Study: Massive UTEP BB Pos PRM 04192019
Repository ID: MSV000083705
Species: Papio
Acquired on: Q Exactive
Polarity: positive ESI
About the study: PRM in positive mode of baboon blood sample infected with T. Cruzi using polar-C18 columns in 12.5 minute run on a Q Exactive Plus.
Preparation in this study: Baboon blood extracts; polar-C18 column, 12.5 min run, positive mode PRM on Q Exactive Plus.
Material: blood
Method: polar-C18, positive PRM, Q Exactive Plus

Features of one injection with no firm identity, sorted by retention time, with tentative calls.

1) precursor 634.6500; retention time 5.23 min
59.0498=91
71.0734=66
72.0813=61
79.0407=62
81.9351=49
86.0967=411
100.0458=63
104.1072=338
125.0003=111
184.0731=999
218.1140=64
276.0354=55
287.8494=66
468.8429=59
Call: Small ions: 104.1072 C5H14NO+, 86.0967 C5H12N+, 72.0813 C4H10N+, 59.0498 C3H7O+. Possible markers: 104.1072 (choline).

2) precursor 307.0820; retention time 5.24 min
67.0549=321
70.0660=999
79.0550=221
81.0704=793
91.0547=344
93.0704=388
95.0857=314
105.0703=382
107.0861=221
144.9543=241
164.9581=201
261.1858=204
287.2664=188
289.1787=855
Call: Ion formula probably C16H11N4O3+. This spectrum alone may not be enough to confirm it.

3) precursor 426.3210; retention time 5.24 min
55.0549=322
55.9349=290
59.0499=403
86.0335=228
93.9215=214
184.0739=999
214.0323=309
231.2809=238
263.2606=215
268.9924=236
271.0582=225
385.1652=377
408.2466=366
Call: Small ions: 59.0499 C3H7O+, 55.0549 C4H7+.

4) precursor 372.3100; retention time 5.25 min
55.0549=387 <C4H7+>
67.0548=654 <C5H7+>
69.0705=366 <C5H9+>
79.0547=359 <C6H7+>
81.0703=759 <C6H9+>
91.0546=484 <C7H7+>
93.0702=542 <C7H9+>
95.0858=897 <C7H11+>
109.1013=472 <C8H13+>
119.0856=662 <C9H11+>
175.1478=951 <C13H19+>
193.1584=632 <C13H21O+>
221.1532=999
257.1741=630 <C14H25O4+>
Call: C21H42NO4+; most likely C21H38O4 as [M+NH4]+. No structure assigned.

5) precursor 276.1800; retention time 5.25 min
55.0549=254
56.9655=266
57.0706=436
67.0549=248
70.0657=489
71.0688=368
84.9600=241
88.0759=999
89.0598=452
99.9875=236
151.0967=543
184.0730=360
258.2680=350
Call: Candidate ion formulas, none certain: C13H26NO5+, score 0.23. Small ions: 89.0598 C4H9O2+, 88.0759 C4H10NO+, 70.0657 C4H8N+, 67.0549 C5H7+, 57.0706 C4H9+, 55.0549 C4H7+. Possible markers: 89.0598 (polyethylene glycol unit), 70.0657 (proline immonium).

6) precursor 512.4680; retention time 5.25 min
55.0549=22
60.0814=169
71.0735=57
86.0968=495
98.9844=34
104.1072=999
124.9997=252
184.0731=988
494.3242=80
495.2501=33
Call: Small ions: 104.1072 C5H14NO+, 86.0968 C5H12N+, 60.0814 C3H10N+. Possible markers: 104.1072 (choline).

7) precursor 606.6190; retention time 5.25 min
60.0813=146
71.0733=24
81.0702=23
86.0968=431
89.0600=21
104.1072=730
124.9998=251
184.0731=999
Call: Small ions: 104.1072 C5H14NO+, 86.0968 C5H12N+, 60.0813 C3H10N+. Possible markers: 104.1072 (choline).

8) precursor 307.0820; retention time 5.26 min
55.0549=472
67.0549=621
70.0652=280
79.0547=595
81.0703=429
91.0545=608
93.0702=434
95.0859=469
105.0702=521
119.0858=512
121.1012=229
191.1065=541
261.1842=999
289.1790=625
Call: Small ions: 119.0858 C9H11+, 105.0702 C8H9+, 95.0859 C7H11+, 93.0702 C7H9+, 91.0545 C7H7+, 81.0703 C6H9+, 79.0547 C6H7+, 70.0652 C4H8N+, 67.0549 C5H7+, 55.0549 C4H7+. Possible markers: 91.0545 (benzyl or tropylium), 70.0652 (proline immonium).

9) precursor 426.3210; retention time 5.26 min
59.0498=705 <C3H7O+>
67.0547=206 <C5H7+>
81.0704=213 <C6H9+>
86.0970=268 <C5H12N+>
89.0601=263
93.0698=167 <C7H9+>
103.0756=179 <C5H11O2+>
130.0643=162 <C9H8N+>
146.0229=168
184.0733=209
214.0323=647
242.0274=557
268.0418=270
380.1315=999
Call: Ion formula probably C24H44NO5+. This scan alone may not settle the call.

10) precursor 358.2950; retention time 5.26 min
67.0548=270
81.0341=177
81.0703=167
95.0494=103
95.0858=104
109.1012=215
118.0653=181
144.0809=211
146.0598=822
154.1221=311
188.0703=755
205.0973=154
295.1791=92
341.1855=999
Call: Ion formula C20H40NO4+; adduct and structure open. This scan alone may not settle the call.

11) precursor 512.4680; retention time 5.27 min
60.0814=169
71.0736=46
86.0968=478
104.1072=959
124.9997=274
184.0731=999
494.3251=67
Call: Small ions: 104.1072 C5H14NO+, 86.0968 C5H12N+, 60.0814 C3H10N+. Possible markers: 104.1072 (choline).

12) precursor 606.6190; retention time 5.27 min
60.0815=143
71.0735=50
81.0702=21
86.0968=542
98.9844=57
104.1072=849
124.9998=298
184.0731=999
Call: Small ions: 104.1072 C5H14NO+, 86.0968 C5H12N+, 60.0815 C3H10N+. Possible markers: 104.1072 (choline).

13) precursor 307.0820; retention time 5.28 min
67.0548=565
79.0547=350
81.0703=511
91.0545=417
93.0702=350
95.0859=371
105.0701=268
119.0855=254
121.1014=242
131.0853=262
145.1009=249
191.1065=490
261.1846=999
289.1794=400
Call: Small ions: 121.1014 C9H13+, 105.0701 C8H9+, 95.0859 C7H11+, 93.0702 C7H9+, 91.0545 C7H7+, 81.0703 C6H9+, 79.0547 C6H7+, 67.0548 C5H7+. Possible markers: 91.0545 (benzyl or tropylium).

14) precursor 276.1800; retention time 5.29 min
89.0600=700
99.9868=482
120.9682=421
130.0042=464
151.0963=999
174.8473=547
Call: Ion formula probably C13H26NO5+. This scan alone may not settle the call.

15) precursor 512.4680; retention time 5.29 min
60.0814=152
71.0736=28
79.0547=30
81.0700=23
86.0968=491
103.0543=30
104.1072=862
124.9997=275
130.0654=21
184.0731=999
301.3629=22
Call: Small ions: 104.1072 C5H14NO+, 86.0968 C5H12N+, 60.0814 C3H10N+. Possible markers: 104.1072 (choline).

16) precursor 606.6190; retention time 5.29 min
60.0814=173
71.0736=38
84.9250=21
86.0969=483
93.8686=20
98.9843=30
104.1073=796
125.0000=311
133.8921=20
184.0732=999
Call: Small ions: 104.1073 C5H14NO+, 86.0969 C5H12N+, 60.0814 C3H10N+. Possible markers: 104.1073 (choline).

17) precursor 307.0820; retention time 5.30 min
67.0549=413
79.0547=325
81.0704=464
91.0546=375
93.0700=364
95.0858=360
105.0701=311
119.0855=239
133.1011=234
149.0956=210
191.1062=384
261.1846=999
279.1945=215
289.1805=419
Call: Small ions: 105.0701 C8H9+, 95.0858 C7H11+, 93.0700 C7H9+, 91.0546 C7H7+, 81.0704 C6H9+, 79.0547 C6H7+, 67.0549 C5H7+. Possible markers: 91.0546 (benzyl or tropylium).

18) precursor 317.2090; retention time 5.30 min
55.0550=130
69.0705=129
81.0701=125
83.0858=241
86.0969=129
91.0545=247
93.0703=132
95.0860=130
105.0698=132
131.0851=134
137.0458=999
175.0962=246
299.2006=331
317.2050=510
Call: Mass differences fit H2O to 299.2006. Small ions: 95.0860 C7H11+, 93.0703 C7H9+, 91.0545 C7H7+, 86.0969 C5H12N+, 83.0858 C6H11+, 81.0701 C6H9+, 69.0705 C5H9+, 55.0550 C4H7+. Possible markers: 91.0545 (benzyl or tropylium).

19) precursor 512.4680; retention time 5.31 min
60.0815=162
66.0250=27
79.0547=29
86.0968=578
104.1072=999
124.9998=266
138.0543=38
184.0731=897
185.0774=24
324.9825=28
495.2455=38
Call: Small ions: 104.1072 C5H14NO+, 86.0968 C5H12N+, 60.0815 C3H10N+. Possible markers: 104.1072 (choline).

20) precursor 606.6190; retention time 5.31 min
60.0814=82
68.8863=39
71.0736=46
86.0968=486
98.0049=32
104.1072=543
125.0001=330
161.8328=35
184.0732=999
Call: Small ions: 104.1072 C5H14NO+, 86.0968 C5H12N+, 60.0814 C3H10N+. Possible markers: 104.1072 (choline).

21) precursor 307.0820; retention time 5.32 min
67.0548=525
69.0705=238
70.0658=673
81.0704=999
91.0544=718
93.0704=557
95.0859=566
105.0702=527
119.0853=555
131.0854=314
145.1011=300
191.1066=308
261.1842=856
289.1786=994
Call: Small ions: 105.0702 C8H9+, 95.0859 C7H11+, 93.0704 C7H9+, 91.0544 C7H7+, 81.0704 C6H9+, 70.0658 C4H8N+, 69.0705 C5H9+, 67.0548 C5H7+. Possible markers: 91.0544 (benzyl or tropylium), 70.0658 (proline immonium).

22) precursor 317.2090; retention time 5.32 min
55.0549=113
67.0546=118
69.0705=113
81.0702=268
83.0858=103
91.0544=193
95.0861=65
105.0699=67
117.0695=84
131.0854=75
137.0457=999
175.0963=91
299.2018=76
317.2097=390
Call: Ion formula C20H29O3+; adduct and structure open. This scan alone may not settle the call.

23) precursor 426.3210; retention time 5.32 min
55.0548=129 <C4H7+>
59.0498=999 <C3H7O+>
73.0288=162 <C3H5O2+>
79.0548=161 <C6H7+>
81.0703=150 <C6H9+>
86.0969=236 <C5H12N+>
89.0601=929
101.0600=475 <C5H9O2+>
103.0757=178 <C5H11O2+>
104.1071=224 <C5H14NO+>
133.0861=293
184.0738=247
367.2085=906
382.2705=178
Call: Ion formula probably C24H44NO5+.

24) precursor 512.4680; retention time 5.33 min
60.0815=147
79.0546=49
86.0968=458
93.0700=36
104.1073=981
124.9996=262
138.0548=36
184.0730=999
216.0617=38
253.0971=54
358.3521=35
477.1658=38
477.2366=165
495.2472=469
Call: Small ions: 104.1073 C5H14NO+, 86.0968 C5H12N+, 60.0815 C3H10N+. Possible markers: 104.1073 (choline).

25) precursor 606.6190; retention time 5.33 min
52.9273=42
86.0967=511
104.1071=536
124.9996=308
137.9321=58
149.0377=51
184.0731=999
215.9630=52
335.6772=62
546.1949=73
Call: Small ions: 104.1071 C5H14NO+, 86.0967 C5H12N+. Possible markers: 104.1071 (choline).

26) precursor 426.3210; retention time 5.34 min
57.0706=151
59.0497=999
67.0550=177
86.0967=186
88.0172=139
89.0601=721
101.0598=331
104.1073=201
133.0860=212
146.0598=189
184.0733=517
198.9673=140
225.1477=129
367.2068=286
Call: Small ions: 104.1073 C5H14NO+, 89.0601 C4H9O2+, 86.0967 C5H12N+, 67.0550 C5H7+, 59.0497 C3H7O+, 57.0706 C4H9+. Possible markers: 104.1073 (choline), 89.0601 (polyethylene glycol unit).

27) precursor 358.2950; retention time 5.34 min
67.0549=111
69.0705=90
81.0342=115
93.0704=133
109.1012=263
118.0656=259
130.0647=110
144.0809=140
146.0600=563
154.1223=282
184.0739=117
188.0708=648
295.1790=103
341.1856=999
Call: Ion formula C20H40NO4+; adduct and structure open. This scan alone may not settle the call.

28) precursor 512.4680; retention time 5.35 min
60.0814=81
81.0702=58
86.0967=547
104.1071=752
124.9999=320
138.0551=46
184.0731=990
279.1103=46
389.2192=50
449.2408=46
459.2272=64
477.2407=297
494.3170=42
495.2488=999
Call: Small ions: 104.1071 C5H14NO+, 86.0967 C5H12N+, 81.0702 C6H9+, 60.0814 C3H10N+. Possible markers: 104.1071 (choline).

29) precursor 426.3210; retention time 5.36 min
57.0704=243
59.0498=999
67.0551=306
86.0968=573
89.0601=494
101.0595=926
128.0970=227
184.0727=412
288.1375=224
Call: Candidate ion formulas, none certain: C24H44NO5+, score 0.81. If C24H44NO5+: fragment formulas: 101.0595 C5H9O2+, 67.0551 C5H7+, 59.0498 C3H7O+, 57.0704 C4H9+.
